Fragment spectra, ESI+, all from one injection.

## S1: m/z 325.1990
325.1982	100	C16H30NaO5+ precursor
95.0856	30	C7H11+
109.1013	23	C8H13+
81.0701	22	C6H9+
121.1012	21
307.2610	20
107.0856	17	C8H11+
123.1168	16	C9H15+
97.0650	16	C6H9O+
85.0649	15	C5H9O+
111.0806	15	C7H11O+
125.0961	15	C8H13O+
207.1379	14	C13H19O2+ loss of C3H11NaO3
93.0700	13	C7H9+
123.0805	13
109.0648	13	C7H9O+
151.1119	12	C10H15O+ loss of C6H15NaO4
133.1012	12
113.0596	12	C6H9O2+
121.0648	11	C8H9O+
105.0700	11	C8H9+
119.0857	11	C9H11+
95.0492	11	C6H7O+
99.0441	11	C5H7O2+
147.1167	11	C11H15+ loss of C5H15NaO5
149.0964	10
173.1324	8	C13H17+ loss of C3H13NaO5
209.1167	8
ID: Likely formula C16H30O5 ([M+Na]+, ion C16H30NaO5+). This ion alone may not settle the call. It comes off at 650 s.

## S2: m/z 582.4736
281.2112	100	C17H29O3+
309.2064	72	C18H29O4+
253.1431	42	C14H21O4+
249.1848	40	C16H25O2+
133.1013	35
95.0856	35	C7H11+
225.1487	32	C13H21O3+
149.0961	32
263.2003	30	C17H27O2+
115.0390	30	C5H7O3+
151.1118	28	C10H15O+
175.1110	27	C12H15O+
111.0805	26	C7H11O+
291.1958	26	C18H27O3+
277.1803	25	C17H25O3+
193.1222	24	C12H17O2+
109.1012	22	C8H13+
107.0853	22	C8H11+
147.1171	22	C11H15+
119.0861	21	C9H11+
109.0648	21	C7H9O+
235.1326	20	C14H19O3+
121.1012	20
123.0801	19
125.0960	19	C8H13O+
81.0700	19	C6H9+
167.1071	19	C10H15O2+
207.1386	19	C13H19O2+
ID: Tentative composition C34H64NO6+. It comes off at 665 s.

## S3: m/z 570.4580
89.0598	100	C4H9O2+
133.0859	53
85.1013	17	C6H13+
177.1121	17	C8H17O4+
553.4307	8	C29H61O9+ loss of NH3
117.0910	6	C6H13O2+
271.2631	6	C17H35O2+
371.2276	5	C16H35O9+ loss of C13H29N
87.0442	5	C4H7O2+
97.1012	4	C7H13+
315.2897	3
ID: Likely formula C29H60O9 ([M+NH4]+, ion C29H64NO9+). It comes off at 666 s.
Ranked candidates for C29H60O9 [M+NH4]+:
CCCCCCCCCCCCCOCCOCCOCCOCCOCCOCCOCCOCCO 0.24
CCCCCCCCCCCCOCCOCCOCCOCCOCCOCCOCCOCCOC 0.04
CC(C)CCCCCCCCCCOCCOCCOCCOCCOCCOCCOCCOCCO 0.03
none of these 0.69

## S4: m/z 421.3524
171.1380	100	C10H19O2+
172.1414	83
89.0598	35
133.0859	15
85.1013	7	C6H13+
242.1841	3
ID: Likely formula C23H48O6 ([M+H]+, ion C23H49O6+). It comes off at 670 s.
Ranked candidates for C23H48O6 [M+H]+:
2-[2-[2-[2-(2-tridecoxyethoxy)ethoxy]ethoxy]ethoxy]ethanol, CCCCCCCCCCCCCOCCOCCOCCOCCOCCO 0.26
none of these 0.74

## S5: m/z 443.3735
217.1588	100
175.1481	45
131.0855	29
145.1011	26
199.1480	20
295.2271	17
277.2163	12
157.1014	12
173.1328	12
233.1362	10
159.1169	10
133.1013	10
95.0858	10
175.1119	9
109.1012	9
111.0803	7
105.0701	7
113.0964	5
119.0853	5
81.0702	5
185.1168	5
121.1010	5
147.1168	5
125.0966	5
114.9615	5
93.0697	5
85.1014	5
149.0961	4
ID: Formula candidates: C26H51O5+ 0.80. If right, neutral C26H50O5, [M+H]+. If C26H51O5+: peaks explained: 217.1588 C15H21O+, 199.1480 C15H19+, 185.1168 C10H17O3+, 175.1481 C13H19+, 175.1119 C12H15O+, 173.1328 C13H17+, 159.1169 C12H15+, 157.1014 C12H13+, 147.1168 C11H15+, 145.1011 C11H13+, 131.0855 C10H11+, 125.0966 C8H13O+, 119.0853 C9H11+, 113.0964 C7H13O+, 111.0803 C7H11O+, 109.1012 C8H13+, 105.0701 C8H9+, 95.0858 C7H11+, 93.0697 C7H9+, 85.1014 C6H13+, 81.0702 C6H9+. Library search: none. It comes off at 673 s.

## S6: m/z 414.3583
210.1853	100	C13H24NO+
89.0598	80
241.1434	66
228.1958	50	C13H26NO2+ loss of C11H22O2
81.0701	44	C6H9+
95.0856	41	C7H11+
201.1637	40	C15H21+
175.1484	39	C13H19+
123.1168	39	C9H15+
219.1740	34	C15H23O+ loss of C9H25NO3
145.1225	33	C8H17O2+
109.1013	31	C8H13+
193.1588	27	C13H21O+
161.1326	27	C12H17+
133.1013	21
235.1711	20
121.1011	20
223.1325	19	C13H19O3+ loss of C11H29NO
111.0804	18	C7H11O+
97.0648	18	C6H9O+
119.0856	17	C9H11+
111.1168	17	C8H15+
99.0441	16	C5H7O2+
145.1011	16	C11H13+
147.1172	15	C11H15+
97.1012	15	C7H13+
220.0696	15
205.1221	14	C13H17O2+
ID: Tentative composition C24H48NO4+. It comes off at 676 s.

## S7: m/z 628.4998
89.0598	100	C4H9O2+
133.0859	70
415.2536	22	C18H39O10+
177.1122	21	C8H17O4+
111.0806	11	C7H11O+
87.0443	8	C4H7O2+
167.1065	6	C10H15O2+
109.0649	6	C7H9O+
123.0804	6
95.0855	6	C7H11+
149.0962	6
107.0855	6	C8H11+
85.0649	6	C5H9O+
151.1119	5	C10H15O+
125.0961	5	C8H13O+
99.0440	5	C5H7O2+
85.1012	5	C6H13+
127.0754	5	C7H11O2+
327.2021	5	C14H31O8+
95.0490	4	C6H7O+
159.1170	4	C12H15+
119.0861	4	C9H11+
131.0697	4	C6H11O3+
93.0700	4
121.1010	4
81.0701	4
109.1011	4
145.1012	4
ID: Tentatively CCCCCCCCCCCCCCOCCOCCOCCOCCOCCOCCOCCOCCOCCO or a related isomer (C32H66O10, [M+NH4]+). Likely class: Organooxygen compounds. It comes off at 676 s.
Ranked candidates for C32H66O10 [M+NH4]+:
CCCCCCCCCCCCCCOCCOCCOCCOCCOCCOCCOCCOCCOCCO 0.61
none of these 0.39

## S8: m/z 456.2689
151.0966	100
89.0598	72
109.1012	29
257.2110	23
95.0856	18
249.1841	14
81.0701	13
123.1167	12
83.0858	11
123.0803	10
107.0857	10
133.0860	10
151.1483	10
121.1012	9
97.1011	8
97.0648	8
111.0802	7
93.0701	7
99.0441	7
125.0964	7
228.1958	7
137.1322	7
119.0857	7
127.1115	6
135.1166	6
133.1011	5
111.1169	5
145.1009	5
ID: Small ions: 151.1483 C11H19+, 151.0966 C6H15O4+, 145.1009 C11H13+, 137.1322 C10H17+, 135.1166 C10H15+, 127.1115 C8H15O+, 125.0964 C8H13O+, 123.1167 C9H15+, 119.0857 C9H11+, 111.1169 C8H15+, 111.0802 C7H11O+, 109.1012 C8H13+, 107.0857 C8H11+, 99.0441 C5H7O2+, 97.1011 C7H13+, 97.0648 C6H9O+, 95.0856 C7H11+, 93.0701 C7H9+, 89.0598 C4H9O2+, 83.0858 C6H11+, 81.0701 C6H9+. Often a marker: 89.0598 (polyethylene glycol unit); isomers are possible. Formula: undetermined. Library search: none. It comes off at 676 s.

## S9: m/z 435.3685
89.0599	100
355.2823	54
133.0860	43
85.1014	18	C6H13+
239.1495	10	C10H23O6+ loss of C14H28
177.1124	8
195.1218	5	C8H19O5+
151.0962	5	C6H15O4+
121.1014	4
97.1010	4
109.1011	3
107.0857	3
392.3434	3
ID: Tentatively CCCCCCCCCCCCCCOCCOCCOCCOCCOCCO or a related isomer (C24H50O6, [M+H]+). It comes off at 683 s.
Ranked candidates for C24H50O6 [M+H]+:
CCCCCCCCCCCCCCOCCOCCOCCOCCOCCO 0.54
none of these 0.46

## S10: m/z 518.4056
183.1017	100	C10H15O3+
165.0911	70	C10H13O2+
123.0804	24
147.0804	17	C10H11O+
95.0855	12	C7H11+
89.0597	9
93.0701	9	C7H9+
313.2744	8	C19H37O3+
137.0958	7	C9H13O+
95.0492	7	C6H7O+
119.0855	6	C9H11+
125.0962	6	C8H13O+
97.0649	6	C6H9O+
167.1068	5	C10H15O2+
227.1275	5	C12H19O4+
81.0701	5	C6H9+
105.0699	4	C8H9+
107.0857	4	C8H11+
111.0807	4	C7H11O+
109.0648	4	C7H9O+
99.0442	4	C5H7O2+
319.2845	4	C18H39O4+ loss of C10H17NO3
97.1012	4	C7H13+
139.0756	4	C8H11O2+
85.0649	4
483.3684	4
101.0597	4
109.1013	4
ID: Tentative composition C28H56NO7+. A better scan would help confirm this. It comes off at 685 s.

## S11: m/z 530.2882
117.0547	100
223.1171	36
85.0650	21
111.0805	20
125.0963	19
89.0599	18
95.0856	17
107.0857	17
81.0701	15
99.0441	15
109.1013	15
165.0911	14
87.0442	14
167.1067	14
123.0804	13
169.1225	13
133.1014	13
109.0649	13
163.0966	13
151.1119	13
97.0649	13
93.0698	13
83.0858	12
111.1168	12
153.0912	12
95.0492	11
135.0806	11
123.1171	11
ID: Formula candidates: C26H45NO8P+ 0.80. If right, neutral C26H44NO8P, [M+H]+. If C26H45NO8P+: peaks explained: 169.1225 C10H17O2+, 167.1067 C10H15O2+, 165.0911 C10H13O2+, 163.0966 C7H15O4+, 153.0912 C9H13O2+, 151.1119 C10H15O+, 125.0963 C8H13O+, 123.1171 C9H15+, 117.0547 C5H9O3+, 111.1168 C8H15+, 111.0805 C7H11O+, 109.1013 C8H13+, 109.0649 C7H9O+, 107.0857 C8H11+, 99.0441 C5H7O2+, 97.0649 C6H9O+, 95.0856 C7H11+, 95.0492 C6H7O+, 93.0698 C7H9+, 89.0599 C4H9O2+, 87.0442 C4H7O2+, 85.0650 C5H9O+, 83.0858 C6H11+, 81.0701 C6H9+. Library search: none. It comes off at 686 s.

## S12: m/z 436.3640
87.0441	100	C4H7O2+
356.2858	86
89.0598	22
163.0964	18	C7H15O4+
85.1014	16	C6H13+
103.0389	13	C4H7O3+
151.0966	9	C6H15O4+
101.0598	9	C5H9O2+
109.1010	8	C8H13+
151.1122	8	C10H15O+
123.0805	8
97.0649	8	C6H9O+
111.0806	7	C7H11O+
113.0598	7	C6H9O2+
99.0443	7	C5H7O2+
209.1010	7
93.0699	6	C7H9+
95.0856	6	C7H11+
109.0648	6	C7H9O+
103.0754	6	C5H11O2+
81.0702	5	C6H9+
133.0858	5
387.2534	5
115.0751	5	C6H11O2+
260.3063	5
355.2816	5
85.0650	5	C5H9O+
191.0903	5
ID: Likely formula C23H46O6 ([M+NH4]+, ion C23H50NO6+). A better scan would help confirm this. It comes off at 687 s.
Ranked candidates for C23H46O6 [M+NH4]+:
CCCCCCCCCCCCCCOCCOCCOCCOCC(=O)OC (in silico) 0.16
none of these 0.84

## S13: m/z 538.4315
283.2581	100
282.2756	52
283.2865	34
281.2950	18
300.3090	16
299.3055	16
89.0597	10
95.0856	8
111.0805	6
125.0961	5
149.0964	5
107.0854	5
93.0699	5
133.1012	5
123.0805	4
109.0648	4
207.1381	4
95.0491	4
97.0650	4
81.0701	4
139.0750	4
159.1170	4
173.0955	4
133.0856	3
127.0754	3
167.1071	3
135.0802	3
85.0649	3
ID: Tentative composition C28H60NO8+. The call may need more than this one scan. Some main peaks are unassigned, so the spectrum may be mixed. It comes off at 689 s.

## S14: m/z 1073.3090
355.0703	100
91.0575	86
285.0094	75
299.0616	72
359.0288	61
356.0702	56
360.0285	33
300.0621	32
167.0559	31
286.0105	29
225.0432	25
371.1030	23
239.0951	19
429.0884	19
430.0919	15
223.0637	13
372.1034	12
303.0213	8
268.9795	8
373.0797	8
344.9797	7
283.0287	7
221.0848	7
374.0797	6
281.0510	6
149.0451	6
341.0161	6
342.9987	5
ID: Likely siloxane background ion. It comes off at 691 s.

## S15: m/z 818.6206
89.0598	100	C4H9O2+
133.0858	57
85.1014	17	C6H13+
177.1122	17	C8H17O4+
87.0440	15	C4H7O2+
111.0806	12	C7H11O+
117.0912	11	C6H13O2+
123.0805	8
147.1169	8	C11H15+
135.0804	7
127.0757	7	C7H11O2+
109.0646	7	C7H9O+
105.0700	7	C8H9+
183.1016	7	C10H15O3+
157.1008	6	C12H13+
85.0653	6	C5H9O+
95.0858	6	C7H11+
523.0596	6
299.2934	6
125.0957	6	C8H13O+
253.1577	6
380.1262	6
107.0847	6	C8H11+
315.3188	5
97.1010	5	C7H13+
ID: Likely formula C41H84O14 ([M+NH4]+, ion C41H88NO14+). It comes off at 691 s.
Ranked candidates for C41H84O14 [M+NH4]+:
CCCCCCCCCCCCCCCOCCOCCOCCOCCOCCOCCOCCOCCOCCOCCOCCOCCOCCO 0.50
none of these 0.50

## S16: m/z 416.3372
207.1381	100	C13H19O2+
121.0648	30	C8H9O+
225.1487	22	C13H21O3+ loss of C10H25NO2
209.1537	17	C13H21O2+
367.2845	17	C22H39O4+ loss of CH7NO
189.1276	16	C13H17O+
97.0649	14	C6H9O+
111.0805	13	C7H11O+
109.0649	12	C7H9O+
147.1169	10	C11H15+
161.1325	9	C12H17+
123.0805	9
125.0962	8	C8H13O+
195.1380	7	C12H19O2+
85.0649	7	C5H9O+
151.1119	6	C10H15O+
105.0700	6	C8H9+
95.0855	6	C7H11+
119.0856	5	C9H11+
133.1011	5
107.0856	5	C8H11+
93.0699	5	C7H9+
191.1430	5	C13H19O+
81.0701	5	C6H9+
171.1171	5	C13H15+
165.1275	5	C11H17O+
149.0963	4
131.0856	3
ID: Likely formula C23H42O5 ([M+NH4]+, ion C23H46NO5+). It comes off at 692 s.

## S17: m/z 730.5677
89.0598	100	C4H9O2+
133.0859	56
177.1122	21	C8H17O4+
85.1014	17	C6H13+
87.0441	10	C4H7O2+
117.0911	9	C6H13O2+
97.1012	7	C7H13+
83.0856	5	C6H11+
299.2936	5	C19H39O2+
730.5667	4	C37H80NO12+ precursor
111.1167	4	C8H15+
713.5394	4
131.0701	3
ID: Tentatively CCCCCCCCCCCCCCCOCCOCCOCCOCCOCCOCCOCCOCCOCCOCCOCCO or a related isomer (C37H76O12, [M+NH4]+). It comes off at 692 s.
Ranked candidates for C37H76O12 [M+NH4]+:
CCCCCCCCCCCCCCCOCCOCCOCCOCCOCCOCCOCCOCCOCCOCCOCCO 0.41
none of these 0.59

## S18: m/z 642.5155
89.0598	100	C4H9O2+
133.0860	54
177.1122	17	C8H17O4+
85.1013	16	C6H13+
97.1013	7	C7H13+
87.0442	7	C4H7O2+
117.0910	6	C6H13O2+
625.4886	6	C33H69O10+ loss of NH3
83.0857	6	C6H11+
299.2941	6	C19H39O2+
111.1170	4
343.3211	3
221.1382	3
ID: Tentatively CCCCCCCCCCCCCCCOCCOCCOCCOCCOCCOCCOCCOCCOCCO or a related isomer (C33H68O10, [M+NH4]+). It comes off at 694 s.
Ranked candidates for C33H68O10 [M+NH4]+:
CCCCCCCCCCCCCCCOCCOCCOCCOCCOCCOCCOCCOCCOCCO 0.51
none of these 0.49

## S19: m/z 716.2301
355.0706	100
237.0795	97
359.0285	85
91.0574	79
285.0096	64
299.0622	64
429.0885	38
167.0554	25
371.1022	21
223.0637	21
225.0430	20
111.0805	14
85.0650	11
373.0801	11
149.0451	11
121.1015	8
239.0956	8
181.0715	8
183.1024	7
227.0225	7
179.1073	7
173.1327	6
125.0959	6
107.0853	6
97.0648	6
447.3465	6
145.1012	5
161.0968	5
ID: Likely siloxane background ion. It comes off at 701 s.

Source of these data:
Source given for the study: environmental samples
Mass spectrometer: Q Exactive
Preparation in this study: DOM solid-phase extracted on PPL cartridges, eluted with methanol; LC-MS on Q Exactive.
Sample: material: seawater dissolved organic matter (PPL extract); extract: PPL solid-phase extraction, methanol; setting: water depth 2 m
Dataset: DOM - Patagonia Fjord
Tags: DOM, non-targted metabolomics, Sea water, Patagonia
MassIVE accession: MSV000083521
